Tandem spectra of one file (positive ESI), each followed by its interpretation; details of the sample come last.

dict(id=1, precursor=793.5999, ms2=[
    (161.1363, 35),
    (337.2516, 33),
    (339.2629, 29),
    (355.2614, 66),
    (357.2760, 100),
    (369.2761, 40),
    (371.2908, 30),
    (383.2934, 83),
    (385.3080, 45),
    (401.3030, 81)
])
Best ion formula, uncertain: C50H81O7+. (p = 0.58). Observed at 8.5 min.
Structure candidates for C50H80O7 [M+H]+, most likely first: COC(=O)CCC(C)C1CCC2C3CCC4=CC(OC5CCC6(C)C(CCC7C6CC(O)C6(C)C(C(C)CCC(=O)OC)CCC76)C5)CCC4(C)C3CC(O)C12C: 36% | none of these: 64%
Peak formulas, by exact mass: m/z 401.3030 C26H41O3+ | m/z 385.3080 C26H41O2+ | m/z 383.2934 C26H39O2+ | m/z 371.2908 C25H39O2+ | m/z 369.2761 C25H37O2+ | m/z 357.2760 C24H37O2+ | m/z 355.2614 C24H35O2+ | m/z 337.2516 C24H33O+

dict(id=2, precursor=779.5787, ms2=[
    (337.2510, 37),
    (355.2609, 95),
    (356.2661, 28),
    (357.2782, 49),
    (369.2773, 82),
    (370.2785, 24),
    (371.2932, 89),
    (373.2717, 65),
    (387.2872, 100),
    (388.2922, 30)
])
Best ion formula, uncertain: C49H79O7+. (p = 0.69). Observed at 8.4 min.
Peak formulas, by exact mass: m/z 387.2872 C25H39O3+ | m/z 373.2717 C24H37O3+ | m/z 371.2932 C25H39O2+ | m/z 369.2773 C25H37O2+ | m/z 357.2782 C24H37O2+ | m/z 355.2609 C24H35O2+ | m/z 337.2510 C24H33O+

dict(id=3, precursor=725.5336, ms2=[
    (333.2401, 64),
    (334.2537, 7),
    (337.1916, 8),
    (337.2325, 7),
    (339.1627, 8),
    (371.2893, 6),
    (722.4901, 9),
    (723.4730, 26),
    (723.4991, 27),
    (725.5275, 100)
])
Likely the lipid SM 34:2;O2 (C39H77N2O6P, [M+Na]+). The selected precursor is its M+2 isotope peak. (p = 0.74). Observed at 8.2 min.

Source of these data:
Source given for the study: animalia
MS platform: maXis
Preparation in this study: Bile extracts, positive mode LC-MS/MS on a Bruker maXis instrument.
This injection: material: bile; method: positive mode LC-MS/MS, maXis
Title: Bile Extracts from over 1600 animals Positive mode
